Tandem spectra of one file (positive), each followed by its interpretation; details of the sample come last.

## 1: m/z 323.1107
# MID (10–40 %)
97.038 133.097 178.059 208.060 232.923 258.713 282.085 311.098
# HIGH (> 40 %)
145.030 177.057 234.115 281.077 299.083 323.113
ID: Best ion formula, uncertain: C14H20NaO7+. This ion alone may not settle the call. tR 73 s.

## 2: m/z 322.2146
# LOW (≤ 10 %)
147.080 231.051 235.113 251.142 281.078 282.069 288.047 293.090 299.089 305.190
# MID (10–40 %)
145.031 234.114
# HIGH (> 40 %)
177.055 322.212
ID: Likely formula C17H27N3O3 ([M+H]+, ion C17H28N3O3+). This scan alone may not settle the call. Confidence 0.85. tR 74 s.
Structure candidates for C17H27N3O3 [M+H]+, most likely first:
- COc1cc(C=CC(=O)NCCCCNCCCN)ccc1O 15%
- COc1cc(C=CC(=O)NCCCNCCCCN)ccc1O (in silico) 9%
- other 76%
Peak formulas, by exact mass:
- 322.212: precursor
- 234.114: C13H16NO3+
- 177.055: C10H9O3+
- 147.080: C10H11O+

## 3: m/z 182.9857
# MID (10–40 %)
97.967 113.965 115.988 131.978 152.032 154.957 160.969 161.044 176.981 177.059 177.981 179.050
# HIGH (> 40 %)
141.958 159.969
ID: Reads as inorganic or metal-containing ion. Confidence 0.80. tR 75 s.

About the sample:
Organism or sample type: Citrus sinensis
MS platform: maXis 4G
Preparation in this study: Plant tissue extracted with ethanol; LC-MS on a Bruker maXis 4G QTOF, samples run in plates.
Genotype: rootstock: Swingle
Material: Budwood
Health: Survivor
Strain: Hamlin
Hlb disease rating: 1.5
Dataset: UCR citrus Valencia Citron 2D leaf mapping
